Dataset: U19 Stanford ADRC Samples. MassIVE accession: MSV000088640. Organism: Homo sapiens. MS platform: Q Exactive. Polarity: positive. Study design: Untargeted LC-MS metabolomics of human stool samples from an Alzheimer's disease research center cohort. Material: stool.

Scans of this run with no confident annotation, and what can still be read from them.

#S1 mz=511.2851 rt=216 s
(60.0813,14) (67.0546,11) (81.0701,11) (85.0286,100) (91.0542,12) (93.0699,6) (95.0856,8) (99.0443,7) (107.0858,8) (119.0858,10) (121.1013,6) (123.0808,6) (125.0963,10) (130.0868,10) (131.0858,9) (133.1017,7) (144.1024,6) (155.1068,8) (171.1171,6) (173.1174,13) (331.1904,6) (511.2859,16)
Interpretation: Low-mass fragments fit 173.1174 C9H17O3+, 91.0542 C7H7+, 85.0286 C4H5O2+, 67.0546 C5H7+, 60.0813 C3H10N+. Possible markers: 85.0286 (the acylcarnitine marker). Tentative formulas, best first: C22H43N2O11+ (100% of fragment height). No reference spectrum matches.

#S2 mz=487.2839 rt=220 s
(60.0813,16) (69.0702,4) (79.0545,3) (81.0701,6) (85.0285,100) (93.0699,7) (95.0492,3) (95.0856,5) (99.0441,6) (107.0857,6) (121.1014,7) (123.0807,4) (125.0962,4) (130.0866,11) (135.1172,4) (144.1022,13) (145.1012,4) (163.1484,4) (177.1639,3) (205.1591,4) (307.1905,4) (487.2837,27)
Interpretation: Tentative formulas, best first: C24H43N2O6S+ (100% of fragment height). If C24H43N2O6S+: main product ions: 144.1022 C7H14NO2+, 130.0866 C6H12NO2+, 85.0285 C4H5O2+, 60.0813 C3H10N+. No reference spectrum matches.

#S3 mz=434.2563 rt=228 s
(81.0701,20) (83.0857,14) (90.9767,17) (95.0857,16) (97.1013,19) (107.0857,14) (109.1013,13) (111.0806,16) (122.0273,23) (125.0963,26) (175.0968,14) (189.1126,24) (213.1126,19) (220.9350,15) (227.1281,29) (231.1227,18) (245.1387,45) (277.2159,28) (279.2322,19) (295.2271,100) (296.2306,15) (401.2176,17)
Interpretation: Low-mass fragments fit 125.0963 C8H13O+, 111.0806 C7H11O+, 97.1013 C7H13+, 95.0857 C7H11+, 81.0701 C6H9+. Tentative formulas, best first: C21H40NO6S+ (83% of fragment height). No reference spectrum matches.

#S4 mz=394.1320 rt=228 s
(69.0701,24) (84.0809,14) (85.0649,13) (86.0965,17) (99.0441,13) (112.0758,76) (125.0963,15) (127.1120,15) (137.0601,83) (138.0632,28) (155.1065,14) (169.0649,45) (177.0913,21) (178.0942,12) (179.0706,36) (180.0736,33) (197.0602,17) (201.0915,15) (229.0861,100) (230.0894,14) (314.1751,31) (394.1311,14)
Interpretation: Mass differences fit SO3 to 314.1751. Low-mass fragments fit 137.0601 C8H9O2+, 125.0963 C8H13O+, 112.0758 C6H10NO+, 86.0965 C5H12N+, 69.0701 C5H9+. Possible markers: 86.0965 (leucine or isoleucine immonium). Tentative formulas, best first: C19H24NO6S+ (86% of fragment height). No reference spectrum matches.

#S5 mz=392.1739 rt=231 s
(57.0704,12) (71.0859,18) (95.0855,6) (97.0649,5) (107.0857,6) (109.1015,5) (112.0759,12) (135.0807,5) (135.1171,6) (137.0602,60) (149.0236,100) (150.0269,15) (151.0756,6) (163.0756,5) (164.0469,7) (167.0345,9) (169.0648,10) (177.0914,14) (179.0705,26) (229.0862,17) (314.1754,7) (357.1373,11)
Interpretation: Mass differences fit H2O + NH3 to 357.1373. Low-mass fragments fit 137.0602 C8H9O2+, 135.1171 C10H15+, 112.0759 C6H10NO+, 71.0859 C5H11+, 57.0704 C4H9+. Tentative formulas, best first: C17H30NO7S+ (91% of fragment height); C20H27ClN3O3+ (95% of fragment height). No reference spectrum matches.

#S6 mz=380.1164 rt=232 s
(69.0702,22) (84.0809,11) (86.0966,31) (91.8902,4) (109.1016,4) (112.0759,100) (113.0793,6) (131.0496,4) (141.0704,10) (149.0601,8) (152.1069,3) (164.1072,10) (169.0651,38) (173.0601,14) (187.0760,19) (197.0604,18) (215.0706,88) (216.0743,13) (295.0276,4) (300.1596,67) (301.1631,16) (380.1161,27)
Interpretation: Mass differences fit SO3 to 300.1596. Assigned ions: 300.1596 C18H22NO3+, 215.0706 C13H11O3+, 112.0759 C6H10NO+. Likely formula C18H21NO6S ([M+H]+, ion C18H22NO6S+).
Chance of each structure for C18H21NO6S [M+H]+: O=C(C=CC=CC=Cc1ccc(OS(=O)(=O)O)c(O)c1)N1CCCCC1 (in silico), p=0.05; O=C(C=CC=CC=Cc1ccc(O)c(OS(=O)(=O)O)c1)N1CCCCC1 (in silico), p=0.05; something else, p=0.90

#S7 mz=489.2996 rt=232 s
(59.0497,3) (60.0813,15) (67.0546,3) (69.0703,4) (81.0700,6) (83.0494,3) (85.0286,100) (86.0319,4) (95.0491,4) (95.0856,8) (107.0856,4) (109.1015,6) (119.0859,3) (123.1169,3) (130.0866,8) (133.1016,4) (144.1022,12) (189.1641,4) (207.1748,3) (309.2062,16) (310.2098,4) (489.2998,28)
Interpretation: Low-mass fragments fit 144.1022 C7H14NO2+, 130.0866 C6H12NO2+, 95.0856 C7H11+, 85.0286 C4H5O2+, 60.0813 C3H10N+. Possible markers: 85.0286 (the acylcarnitine marker). Tentative formulas, best first: C24H45N2O6S+ (96% of fragment height). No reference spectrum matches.

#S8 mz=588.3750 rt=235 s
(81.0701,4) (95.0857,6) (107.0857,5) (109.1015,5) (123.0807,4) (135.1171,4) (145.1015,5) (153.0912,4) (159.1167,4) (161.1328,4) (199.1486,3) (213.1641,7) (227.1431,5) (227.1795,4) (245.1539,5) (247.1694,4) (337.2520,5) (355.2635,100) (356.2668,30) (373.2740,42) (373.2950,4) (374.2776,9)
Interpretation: Peaks explained: 245.1539 C16H21O2+, 213.1641 C16H21+, 95.0857 C7H11+. Likely formula C30H50O10 ([M+NH4]+, ion C30H54NO10+). Much of the strong signal is not assigned to this ion.
